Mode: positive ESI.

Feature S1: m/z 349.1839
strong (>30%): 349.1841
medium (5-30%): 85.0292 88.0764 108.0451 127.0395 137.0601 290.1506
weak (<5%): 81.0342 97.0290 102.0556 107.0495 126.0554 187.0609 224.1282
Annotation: By mass alone: 127.0395 C6H7O3+, 126.0554 C6H8NO2+, 108.0451 C6H6NO+, 107.0495 C7H7O+, 102.0556 C4H8NO2+, 97.0290 C5H5O2+, 88.0764 C4H10NO+, 85.0292 C4H5O2+, 81.0342 C5H5O+. No formula scored well. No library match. Retention 6.7 min.

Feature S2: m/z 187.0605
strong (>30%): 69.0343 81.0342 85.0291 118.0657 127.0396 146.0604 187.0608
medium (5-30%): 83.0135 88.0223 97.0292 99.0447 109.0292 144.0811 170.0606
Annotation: Composition C8H11O5+; not identified further. Retention 6.8 min.
Structure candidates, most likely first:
CC(=O)OC1C2OCC(O2)C(O)C1O as [M+H-H2O]+: 15%
CC(=O)OC1C(O)C2COC(O2)C1O as [M+H-H2O]+: 12%
CC(=O)OC1C2OCC(O2)C2OC21 as [M+H]+: 3%
other: 70%
Peak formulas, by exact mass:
69.0343 C4H5O+
81.0342 C5H5O+
83.0135 C4H3O2+
85.0291 C4H5O2+
97.0292 C5H5O2+
99.0447 C5H7O2+
109.0292 C6H5O2+
127.0396 C6H7O3+
187.0608 C8H11O5+ (precursor)

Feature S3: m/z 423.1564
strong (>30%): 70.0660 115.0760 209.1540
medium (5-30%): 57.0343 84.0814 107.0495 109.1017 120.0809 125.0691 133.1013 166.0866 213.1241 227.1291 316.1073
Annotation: By mass alone: 133.1013 C10H13+, 120.0809 C8H10N+, 115.0760 C6H11O2+, 109.1017 C8H13+, 107.0495 C7H7O+, 84.0814 C5H10N+. Commonly read as 84.0814 (lysine or pipecolate immonium), though other structures fit. No formula scored well. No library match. Retention 6.8 min.

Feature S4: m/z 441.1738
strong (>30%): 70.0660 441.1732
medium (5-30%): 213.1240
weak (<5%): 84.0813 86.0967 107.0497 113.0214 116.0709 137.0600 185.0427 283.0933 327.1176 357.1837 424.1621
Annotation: By mass alone: 116.0709 C5H10NO2+, 107.0497 C7H7O+, 84.0813 C5H10N+. No formula scored well. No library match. Retention 6.8 min.

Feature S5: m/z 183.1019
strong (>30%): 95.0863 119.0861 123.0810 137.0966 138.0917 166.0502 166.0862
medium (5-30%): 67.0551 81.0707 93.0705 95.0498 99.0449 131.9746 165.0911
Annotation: Mass differences fit H2O to 165.0911, CH2O2 to 137.0966, C2H4O2 to 123.0810, CH2O2 + H2O to 119.0861. By mass alone: 138.0917 C8H12NO+, 137.0966 C9H13O+, 123.0810 C8H11O+, 119.0861 C9H11+, 99.0449 C5H7O2+, 95.0863 C7H11+, 95.0498 C6H7O+, 93.0705 C7H9+, 81.0707 C6H9+, 67.0551 C5H7+. No formula scored well. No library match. Retention 6.8 min.

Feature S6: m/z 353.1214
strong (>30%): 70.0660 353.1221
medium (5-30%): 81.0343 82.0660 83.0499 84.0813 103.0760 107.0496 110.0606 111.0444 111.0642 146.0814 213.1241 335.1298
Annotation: By mass alone: 146.0814 C6H12NO3+, 111.0444 C6H7O2+, 110.0606 C6H8NO+, 107.0496 C7H7O+, 103.0760 C5H11O2+, 84.0813 C5H10N+, 83.0499 C5H7O+, 82.0660 C5H8N+, 81.0343 C5H5O+, 70.0660 C4H8N+. Commonly read as 84.0813 (lysine or pipecolate immonium), 70.0660 (proline immonium), though other structures fit. No formula scored well. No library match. Retention 6.9 min.

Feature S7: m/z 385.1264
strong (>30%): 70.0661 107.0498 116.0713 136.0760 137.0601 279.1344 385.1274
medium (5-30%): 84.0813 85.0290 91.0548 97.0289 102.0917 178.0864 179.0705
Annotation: By mass alone: 136.0760 C8H10NO+, 116.0713 C5H10NO2+, 107.0498 C7H7O+, 102.0917 C5H12NO+, 97.0289 C5H5O2+, 91.0548 C7H7+, 85.0290 C4H5O2+, 84.0813 C5H10N+. Commonly read as 136.0760 (tyrosine immonium), 91.0548 (benzyl or tropylium), 84.0813 (lysine or pipecolate immonium), though other structures fit. No formula scored well. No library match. Retention 7.0 min.

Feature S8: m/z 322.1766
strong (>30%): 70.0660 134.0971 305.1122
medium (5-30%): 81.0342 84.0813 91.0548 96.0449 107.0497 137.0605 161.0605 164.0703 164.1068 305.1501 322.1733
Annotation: Likely formula C16H20N2O4 ([M+NH4]+, ion C16H24N3O4+). Retention 7.0 min.
Peak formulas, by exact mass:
70.0660 C4H8N+
81.0342 C5H5O+
84.0813 C5H10N+
91.0548 C7H7+
96.0449 C5H6NO+
107.0497 C7H7O+
134.0971 C9H12N+
137.0605 C8H9O2+
161.0605 C10H9O2+

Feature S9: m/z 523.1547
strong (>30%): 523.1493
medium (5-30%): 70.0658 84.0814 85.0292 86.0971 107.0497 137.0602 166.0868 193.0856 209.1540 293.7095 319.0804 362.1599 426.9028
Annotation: By mass alone: 107.0497 C7H7O+, 86.0971 C5H12N+, 85.0292 C4H5O2+, 84.0814 C5H10N+, 70.0658 C4H8N+. Commonly read as 86.0971 (leucine or isoleucine immonium), 84.0814 (lysine or pipecolate immonium), 70.0658 (proline immonium), though other structures fit. No formula scored well. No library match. Retention 7.0 min.

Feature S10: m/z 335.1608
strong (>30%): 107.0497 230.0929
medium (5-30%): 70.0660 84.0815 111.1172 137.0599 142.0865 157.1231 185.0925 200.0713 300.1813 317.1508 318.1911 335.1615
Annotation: Ion formula probably C17H23N2O5+. This ion alone may not settle the call. Retention 7.0 min.
Peak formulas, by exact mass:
70.0660 C4H8N+
84.0815 C5H10N+
107.0497 C7H7O+
111.1172 C8H15+
137.0599 C8H9O2+
142.0865 C7H12NO2+
157.1231 C9H17O2+
185.0925 C8H13N2O3+
200.0713 C12H10NO2+
317.1508 C17H21N2O4+
335.1615 C17H23N2O5+ (precursor)

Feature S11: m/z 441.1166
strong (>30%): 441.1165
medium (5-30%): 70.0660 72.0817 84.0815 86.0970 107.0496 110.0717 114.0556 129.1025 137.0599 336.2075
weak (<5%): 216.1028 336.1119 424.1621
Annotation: By mass alone: 129.1025 C6H13N2O+, 114.0556 C5H8NO2+, 110.0717 C5H8N3+, 107.0496 C7H7O+, 86.0970 C5H12N+, 84.0815 C5H10N+, 70.0660 C4H8N+. Commonly read as 110.0717 (histidine immonium), 86.0970 (leucine or isoleucine immonium), 84.0815 (lysine or pipecolate immonium), though other structures fit. No formula scored well. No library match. Retention 7.1 min.

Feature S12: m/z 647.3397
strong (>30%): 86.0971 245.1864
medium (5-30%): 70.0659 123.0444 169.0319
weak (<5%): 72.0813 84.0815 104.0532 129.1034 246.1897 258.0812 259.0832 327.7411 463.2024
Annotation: By mass alone: 123.0444 C7H7O2+, 86.0971 C5H12N+, 70.0659 C4H8N+. Commonly read as 86.0971 (leucine or isoleucine immonium), though other structures fit. No formula scored well. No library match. Retention 7.1 min.

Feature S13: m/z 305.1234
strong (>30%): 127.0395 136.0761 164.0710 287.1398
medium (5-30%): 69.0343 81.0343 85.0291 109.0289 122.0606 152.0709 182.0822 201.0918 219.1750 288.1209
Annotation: By mass alone: 136.0761 C8H10NO+, 127.0395 C6H7O3+, 122.0606 C7H8NO+, 109.0289 C6H5O2+, 85.0291 C4H5O2+, 81.0343 C5H5O+, 69.0343 C4H5O+. Commonly read as 136.0761 (tyrosine immonium), though other structures fit. No formula scored well. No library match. Retention 7.1 min.

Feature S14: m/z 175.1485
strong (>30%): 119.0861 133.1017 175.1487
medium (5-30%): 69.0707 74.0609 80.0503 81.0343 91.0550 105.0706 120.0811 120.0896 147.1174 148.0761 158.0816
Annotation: Mass differences fit C2H4 to 147.1174, C3H6 to 133.1017, C4H8 to 119.0861. By mass alone: 147.1174 C11H15+, 133.1017 C10H13+, 119.0861 C9H11+, 105.0706 C8H9+, 91.0550 C7H7+, 69.0707 C5H9+. Commonly read as 91.0550 (benzyl or tropylium), though other structures fit. No formula scored well. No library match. Retention 7.1 min.

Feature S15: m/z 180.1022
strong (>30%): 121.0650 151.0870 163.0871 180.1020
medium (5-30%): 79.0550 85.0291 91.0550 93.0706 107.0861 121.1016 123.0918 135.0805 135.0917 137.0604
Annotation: Likely formula C10H13NO2 ([M+H]+, ion C10H14NO2+). Retention 7.1 min.
Peak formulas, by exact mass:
79.0550 C6H7+
85.0291 C4H5O2+
91.0550 C7H7+
93.0706 C7H9+
107.0861 C8H11+
121.0650 C8H9O+
121.1016 C9H13+
135.0805 C9H11O+
137.0604 C8H9O2+
180.1020 C10H14NO2+ (precursor)

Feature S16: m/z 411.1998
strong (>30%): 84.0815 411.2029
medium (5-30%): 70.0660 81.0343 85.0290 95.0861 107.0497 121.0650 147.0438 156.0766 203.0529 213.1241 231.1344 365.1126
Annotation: By mass alone: 121.0650 C8H9O+, 107.0497 C7H7O+, 95.0861 C7H11+, 85.0290 C4H5O2+, 84.0815 C5H10N+, 81.0343 C5H5O+. Commonly read as 84.0815 (lysine or pipecolate immonium), though other structures fit. No formula scored well. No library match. Retention 7.1 min.

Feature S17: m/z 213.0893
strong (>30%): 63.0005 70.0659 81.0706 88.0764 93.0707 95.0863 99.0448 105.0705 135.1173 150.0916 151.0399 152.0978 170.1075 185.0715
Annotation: By mass alone: 105.0705 C8H9+, 99.0448 C5H7O2+, 95.0863 C7H11+, 93.0707 C7H9+, 88.0764 C4H10NO+, 81.0706 C6H9+, 70.0659 C4H8N+. Commonly read as 70.0659 (proline immonium), though other structures fit. No formula scored well. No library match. Retention 7.2 min.

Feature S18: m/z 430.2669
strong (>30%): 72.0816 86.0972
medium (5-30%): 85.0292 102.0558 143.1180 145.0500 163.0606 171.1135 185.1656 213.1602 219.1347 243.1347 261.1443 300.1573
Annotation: Ion formula probably C19H36N5O6+. The call may need more than this one scan. Retention 7.2 min.
Peak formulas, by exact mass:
72.0816 C4H10N+
85.0292 C4H5O2+
86.0972 C5H12N+
102.0558 C4H8NO2+
143.1180 C7H15N2O+
145.0500 C6H9O4+
163.0606 C6H11O5+
171.1135 C8H15N2O2+
185.1656 C10H21N2O+
213.1602 C11H21N2O2+
219.1347 C9H19N2O4+
243.1347 C11H19N2O4+
300.1573 C13H22N3O5+

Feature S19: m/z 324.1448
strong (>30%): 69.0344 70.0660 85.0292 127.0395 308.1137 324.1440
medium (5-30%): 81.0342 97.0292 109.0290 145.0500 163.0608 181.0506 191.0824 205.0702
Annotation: By mass alone: 163.0608 C6H11O5+, 145.0500 C6H9O4+, 127.0395 C6H7O3+, 109.0290 C6H5O2+, 97.0292 C5H5O2+, 85.0292 C4H5O2+, 81.0342 C5H5O+. Commonly read as 163.0608 (hexose oxonium), though other structures fit. No formula scored well. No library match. Retention 7.3 min.

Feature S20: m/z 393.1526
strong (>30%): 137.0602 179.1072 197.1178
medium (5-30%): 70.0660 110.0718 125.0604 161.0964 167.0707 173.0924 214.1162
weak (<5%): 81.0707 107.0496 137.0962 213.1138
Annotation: By mass alone: 173.0924 C7H13N2O3+, 161.0964 C11H13O+, 125.0604 C7H9O2+, 110.0718 C5H8N3+. Ranked ion formulas (unconfirmed): C16H21N6O6+ 0.28. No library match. Retention 7.3 min.

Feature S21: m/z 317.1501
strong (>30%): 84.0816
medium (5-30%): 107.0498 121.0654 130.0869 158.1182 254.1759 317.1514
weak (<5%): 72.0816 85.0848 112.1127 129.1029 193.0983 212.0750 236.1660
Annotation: Likely formula C17H20N2O4 ([M+H]+, ion C17H21N2O4+). Retention 7.4 min.
Peak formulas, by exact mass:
84.0816 C5H10N+
107.0498 C7H7O+
121.0654 C8H9O+
130.0869 C6H12NO2+
158.1182 C8H16NO2+
317.1514 C17H21N2O4+ (precursor)

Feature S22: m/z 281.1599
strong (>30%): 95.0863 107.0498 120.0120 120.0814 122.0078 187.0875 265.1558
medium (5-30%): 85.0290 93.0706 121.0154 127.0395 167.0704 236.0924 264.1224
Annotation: By mass alone: 120.0814 C8H10N+. Commonly read as 120.0814 (phenylalanine immonium), though other structures fit. No formula scored well. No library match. Retention 7.4 min.

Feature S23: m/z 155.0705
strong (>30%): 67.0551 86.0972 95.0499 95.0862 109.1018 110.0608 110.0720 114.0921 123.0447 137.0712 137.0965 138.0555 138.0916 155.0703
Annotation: Mass differences fit CH4O to 123.0447, C2H4O2 to 95.0499. By mass alone: 123.0447 C7H7O2+, 110.0720 C5H8N3+, 110.0608 C6H8NO+, 95.0862 C7H11+, 95.0499 C6H7O+. Commonly read as 110.0720 (histidine immonium), though other structures fit. No formula scored well. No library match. Retention 7.5 min.

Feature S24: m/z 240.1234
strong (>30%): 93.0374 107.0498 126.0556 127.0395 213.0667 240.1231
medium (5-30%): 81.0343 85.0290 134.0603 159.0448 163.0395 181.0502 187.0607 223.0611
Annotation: Composition C12H18NO4+; not identified further. Retention 7.5 min.
Peak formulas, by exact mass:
81.0343 C5H5O+
85.0290 C4H5O2+
107.0498 C7H7O+
126.0556 C6H8NO2+
127.0395 C6H7O3+
134.0603 C8H8NO+
159.0448 C10H7O2+
163.0395 C9H7O3+
181.0502 C9H9O4+
240.1231 C12H18NO4+ (precursor)

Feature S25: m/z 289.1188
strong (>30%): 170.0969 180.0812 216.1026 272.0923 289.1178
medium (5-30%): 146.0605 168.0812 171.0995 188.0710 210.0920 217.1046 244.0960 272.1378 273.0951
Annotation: Mass differences fit NH3 to 272.0923. Ranked ion formulas (unconfirmed): C15H17N2O4+ 0.94. The first would be C15H16N2O4 as [M+H]+. If C15H17N2O4+: fragments: 272.0923 C15H14NO4+, 216.1026 C13H14NO2+, 210.0920 C14H12NO+, 188.0710 C11H10NO2+, 180.0812 C13H10N+, 170.0969 C12H12N+, 168.0812 C12H10N+, 146.0605 C9H8NO+. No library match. Retention 7.6 min.

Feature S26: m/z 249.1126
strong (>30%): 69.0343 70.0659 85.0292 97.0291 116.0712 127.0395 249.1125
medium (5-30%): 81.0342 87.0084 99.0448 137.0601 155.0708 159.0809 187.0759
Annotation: By mass alone: 159.0809 C11H11O+, 155.0708 C8H11O3+, 127.0395 C6H7O3+, 116.0712 C5H10NO2+, 99.0448 C5H7O2+, 97.0291 C5H5O2+, 87.0084 C3H3O3+, 85.0292 C4H5O2+, 81.0342 C5H5O+, 70.0659 C4H8N+, 69.0343 C4H5O+. Commonly read as 70.0659 (proline immonium), though other structures fit. No formula scored well. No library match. Retention 7.7 min.

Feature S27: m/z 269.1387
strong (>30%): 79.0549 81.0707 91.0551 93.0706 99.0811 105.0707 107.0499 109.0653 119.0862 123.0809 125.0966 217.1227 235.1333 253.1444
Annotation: Composition C14H21O5+; not identified further. Retention 7.8 min.
Peak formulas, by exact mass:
79.0549 C6H7+
81.0707 C6H9+
91.0551 C7H7+
93.0706 C7H9+
99.0811 C6H11O+
105.0707 C8H9+
107.0499 C7H7O+
109.0653 C7H9O+
119.0862 C9H11+
123.0809 C8H11O+
125.0966 C8H13O+

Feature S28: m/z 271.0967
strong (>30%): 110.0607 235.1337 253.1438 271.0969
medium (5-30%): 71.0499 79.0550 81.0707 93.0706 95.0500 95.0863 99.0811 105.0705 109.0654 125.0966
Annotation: Ion formula probably C16H15O4+. Retention 8.0 min.
Peak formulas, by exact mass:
71.0499 C4H7O+
79.0550 C6H7+
81.0707 C6H9+
93.0706 C7H9+
95.0500 C6H7O+
105.0705 C8H9+
109.0654 C7H9O+
271.0969 C16H15O4+ (precursor)

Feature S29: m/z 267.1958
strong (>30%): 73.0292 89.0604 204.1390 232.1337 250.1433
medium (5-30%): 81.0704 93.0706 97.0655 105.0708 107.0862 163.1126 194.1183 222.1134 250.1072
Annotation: Ion formula probably C16H27O3+. Retention 8.2 min.
Peak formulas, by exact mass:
73.0292 C3H5O2+
81.0704 C6H9+
93.0706 C7H9+
97.0655 C6H9O+
105.0708 C8H9+
107.0862 C8H11+
163.1126 C11H15O+

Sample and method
Source: Cyrtopodium glutiniferum
Acquired on: Q Exactive Plus
Preparation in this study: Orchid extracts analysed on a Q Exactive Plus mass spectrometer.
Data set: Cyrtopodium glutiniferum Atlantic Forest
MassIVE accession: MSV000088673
